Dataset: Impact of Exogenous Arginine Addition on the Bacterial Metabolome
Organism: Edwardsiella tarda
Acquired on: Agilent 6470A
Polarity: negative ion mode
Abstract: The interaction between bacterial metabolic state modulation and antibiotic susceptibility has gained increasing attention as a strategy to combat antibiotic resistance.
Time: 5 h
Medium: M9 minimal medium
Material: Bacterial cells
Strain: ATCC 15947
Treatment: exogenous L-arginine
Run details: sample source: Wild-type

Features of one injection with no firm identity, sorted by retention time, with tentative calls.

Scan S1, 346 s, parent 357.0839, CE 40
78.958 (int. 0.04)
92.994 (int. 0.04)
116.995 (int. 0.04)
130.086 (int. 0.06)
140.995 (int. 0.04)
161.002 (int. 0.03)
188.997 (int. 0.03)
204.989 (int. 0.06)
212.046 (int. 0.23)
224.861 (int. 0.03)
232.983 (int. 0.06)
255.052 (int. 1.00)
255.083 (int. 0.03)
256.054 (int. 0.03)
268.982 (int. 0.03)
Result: Tentative formulas, best first: C14H18N2O7P- (85% of fragment height). The first would be C14H19N2O7P as [M-H]-. Assuming C14H18N2O7P-: peaks explained: 232.983 C7H6O7P-, 212.046 C9H11NO3P-, 204.989 C6H6O6P-, 130.086 C6H12NO2-. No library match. The spectrum may be mixed.

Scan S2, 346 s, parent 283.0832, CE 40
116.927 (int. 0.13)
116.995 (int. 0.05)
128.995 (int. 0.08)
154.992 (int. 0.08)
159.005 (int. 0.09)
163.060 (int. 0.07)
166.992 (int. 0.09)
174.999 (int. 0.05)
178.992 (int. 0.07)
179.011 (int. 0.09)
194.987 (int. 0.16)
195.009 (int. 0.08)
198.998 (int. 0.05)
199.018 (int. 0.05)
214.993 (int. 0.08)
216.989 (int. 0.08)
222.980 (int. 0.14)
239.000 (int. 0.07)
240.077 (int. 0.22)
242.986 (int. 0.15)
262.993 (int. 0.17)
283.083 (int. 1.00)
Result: The ion is C14H11N4O3-. The spectrum may be mixed.

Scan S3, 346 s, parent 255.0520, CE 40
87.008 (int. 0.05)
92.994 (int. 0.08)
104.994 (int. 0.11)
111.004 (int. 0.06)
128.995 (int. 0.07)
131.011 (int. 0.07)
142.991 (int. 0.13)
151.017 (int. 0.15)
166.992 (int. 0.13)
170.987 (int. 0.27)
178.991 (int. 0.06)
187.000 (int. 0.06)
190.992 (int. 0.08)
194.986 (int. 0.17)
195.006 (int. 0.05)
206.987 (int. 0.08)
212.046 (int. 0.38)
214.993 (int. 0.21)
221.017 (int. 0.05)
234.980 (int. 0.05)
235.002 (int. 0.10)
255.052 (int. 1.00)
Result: Likely formula C12H8N4O3 ([M-H]-, ion C12H7N4O3-). The spectrum may be mixed.

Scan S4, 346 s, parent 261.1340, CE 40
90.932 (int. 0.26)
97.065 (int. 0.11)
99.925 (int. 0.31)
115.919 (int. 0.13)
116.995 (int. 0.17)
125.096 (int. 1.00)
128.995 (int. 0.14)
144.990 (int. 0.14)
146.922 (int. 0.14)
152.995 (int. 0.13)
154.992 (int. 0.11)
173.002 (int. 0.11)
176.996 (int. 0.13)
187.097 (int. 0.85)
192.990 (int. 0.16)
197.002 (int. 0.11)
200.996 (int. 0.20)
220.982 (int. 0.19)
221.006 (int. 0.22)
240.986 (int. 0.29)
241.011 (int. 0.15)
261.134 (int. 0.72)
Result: The ion is C12H21O6-. The spectrum may be mixed.

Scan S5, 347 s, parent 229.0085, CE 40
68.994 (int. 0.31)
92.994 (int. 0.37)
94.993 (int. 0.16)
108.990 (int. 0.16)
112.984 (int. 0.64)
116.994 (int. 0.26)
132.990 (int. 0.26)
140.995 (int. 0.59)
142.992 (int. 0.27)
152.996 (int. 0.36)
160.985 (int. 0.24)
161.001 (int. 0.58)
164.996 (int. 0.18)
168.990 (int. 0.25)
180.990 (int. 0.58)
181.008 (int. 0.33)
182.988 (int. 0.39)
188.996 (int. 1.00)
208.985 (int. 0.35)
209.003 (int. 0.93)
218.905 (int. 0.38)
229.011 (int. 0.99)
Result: The ion is C7H5N2O7-. Another ion of the same compound would help confirm this. The spectrum may be mixed.

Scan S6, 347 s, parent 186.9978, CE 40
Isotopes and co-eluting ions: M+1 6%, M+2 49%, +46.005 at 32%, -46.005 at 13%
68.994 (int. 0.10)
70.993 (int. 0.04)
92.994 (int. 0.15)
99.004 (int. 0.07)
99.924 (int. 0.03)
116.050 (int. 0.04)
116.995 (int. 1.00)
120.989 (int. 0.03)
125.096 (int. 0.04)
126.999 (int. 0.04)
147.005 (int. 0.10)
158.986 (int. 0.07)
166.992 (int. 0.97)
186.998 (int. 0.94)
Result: Tentative composition C6HF6-.
Peak formulas, by exact mass: m/z 68.994 CF3- (C5HF3 lost) | m/z 92.994 C3F3- (C3HF3 lost) | m/z 99.004 C5HF2- (CF4 lost) | m/z 116.995 C5F3- (CHF3 lost) | m/z 166.992 C6F5- (HF lost) | m/z 186.998 precursor

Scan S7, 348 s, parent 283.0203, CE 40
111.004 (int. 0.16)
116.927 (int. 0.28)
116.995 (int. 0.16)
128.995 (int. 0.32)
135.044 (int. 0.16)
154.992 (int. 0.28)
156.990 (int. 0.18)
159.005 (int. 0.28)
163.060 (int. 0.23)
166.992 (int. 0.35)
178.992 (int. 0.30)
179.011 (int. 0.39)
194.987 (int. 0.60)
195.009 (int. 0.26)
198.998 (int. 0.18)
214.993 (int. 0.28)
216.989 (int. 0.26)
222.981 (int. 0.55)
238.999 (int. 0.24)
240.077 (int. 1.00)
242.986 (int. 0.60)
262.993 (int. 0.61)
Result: Formula: undetermined. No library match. The spectrum may be mixed.

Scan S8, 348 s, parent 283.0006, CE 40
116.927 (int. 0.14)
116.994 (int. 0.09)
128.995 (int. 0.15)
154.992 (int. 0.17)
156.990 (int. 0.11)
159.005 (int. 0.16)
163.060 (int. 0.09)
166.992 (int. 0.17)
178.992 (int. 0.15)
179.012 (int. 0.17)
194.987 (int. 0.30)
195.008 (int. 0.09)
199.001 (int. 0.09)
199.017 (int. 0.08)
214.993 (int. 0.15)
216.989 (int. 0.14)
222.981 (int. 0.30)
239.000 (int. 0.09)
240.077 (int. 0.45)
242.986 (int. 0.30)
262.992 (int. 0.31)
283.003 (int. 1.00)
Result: Tentative composition C7H5F6O5-. Another ion of the same compound would help confirm this. The spectrum may be mixed.
Peak formulas, by exact mass: m/z 116.994 C5F3- (C2H5F3O5 lost) | m/z 156.990 C4HF4O2- (C3H4F2O3 lost) | m/z 159.005 C4H3F4O2- (C3H2F2O3 lost) | m/z 178.992 C4HF6O- (C3H4O4 lost) | m/z 179.012 C4H4F5O2- (C3HFO3 lost) | m/z 222.981 C5HF6O3- (C2H4O2 lost) | m/z 283.003 precursor
